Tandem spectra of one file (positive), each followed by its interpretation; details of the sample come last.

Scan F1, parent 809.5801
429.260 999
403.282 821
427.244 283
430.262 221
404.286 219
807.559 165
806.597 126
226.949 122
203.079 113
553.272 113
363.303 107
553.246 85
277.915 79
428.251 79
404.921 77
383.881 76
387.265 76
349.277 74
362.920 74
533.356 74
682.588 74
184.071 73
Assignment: Best ion formula, uncertain: C45H82N2O8P+. tR 8.1 min.

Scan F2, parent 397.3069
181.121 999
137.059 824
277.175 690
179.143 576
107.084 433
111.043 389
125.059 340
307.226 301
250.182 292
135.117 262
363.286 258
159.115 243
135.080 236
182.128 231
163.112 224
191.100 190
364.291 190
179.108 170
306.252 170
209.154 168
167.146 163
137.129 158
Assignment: Best ion formula, uncertain: C22H41N2O4+. The call may need more than this one scan. tR 7.6 min.
Annotated peaks: 307.226 C19H31O3+ (loss of C3H10N2O); 250.182 C15H24NO2+ (loss of C7H17NO2); 209.154 C13H21O2+ (loss of C9H20N2O2); 181.121 C11H17O2+; 179.143 C12H19O+; 179.108 C11H15O2+; 163.112 C11H15O+; 137.059 C8H9O2+; 135.117 C10H15+; 135.080 C9H11O+; 125.059 C7H9O2+; 111.043 C6H7O2+; 107.084 C8H11+

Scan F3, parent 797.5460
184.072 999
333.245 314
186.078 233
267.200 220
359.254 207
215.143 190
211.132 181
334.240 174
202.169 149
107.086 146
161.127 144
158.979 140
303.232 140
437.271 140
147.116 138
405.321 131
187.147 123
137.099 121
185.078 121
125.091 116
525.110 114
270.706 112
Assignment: Best ion formula, uncertain: C43H78N2O9P+. tR 8.6 min.
Annotated peaks: 334.240 C20H32NO3+; 303.232 C20H31O2+; 215.143 C15H19O+; 211.132 C12H19O3+; 187.147 C14H19+; 184.072 C5H15NO4P+; 161.127 C7H17N2O2+; 147.116 C11H15+; 107.086 C8H11+

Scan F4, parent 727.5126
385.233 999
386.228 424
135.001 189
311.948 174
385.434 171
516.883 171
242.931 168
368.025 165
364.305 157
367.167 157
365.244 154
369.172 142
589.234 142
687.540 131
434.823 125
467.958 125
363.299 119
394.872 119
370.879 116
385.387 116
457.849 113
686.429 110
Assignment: Best ion formula, uncertain: C42H72NaO8+. Some main peaks are unassigned, so the spectrum may be mixed. tR 8.7 min.

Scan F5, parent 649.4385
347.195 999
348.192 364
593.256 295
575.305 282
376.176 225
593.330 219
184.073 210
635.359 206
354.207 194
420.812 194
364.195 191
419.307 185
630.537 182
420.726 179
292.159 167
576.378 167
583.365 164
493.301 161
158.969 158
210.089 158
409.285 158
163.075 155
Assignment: Best ion formula, uncertain: C36H62N2O6P+. Another ion of the same compound would help confirm this. tR 7.5 min.

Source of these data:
Source: Acropora yongei
Mass spectrometer: maXis
Preparation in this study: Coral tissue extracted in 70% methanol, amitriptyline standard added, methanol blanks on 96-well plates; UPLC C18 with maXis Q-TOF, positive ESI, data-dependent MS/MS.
Sample: extract: 70% methanol; method: C18 UPLC, positive ESI, maXis Q-TOF; material: coral tissue extract
Data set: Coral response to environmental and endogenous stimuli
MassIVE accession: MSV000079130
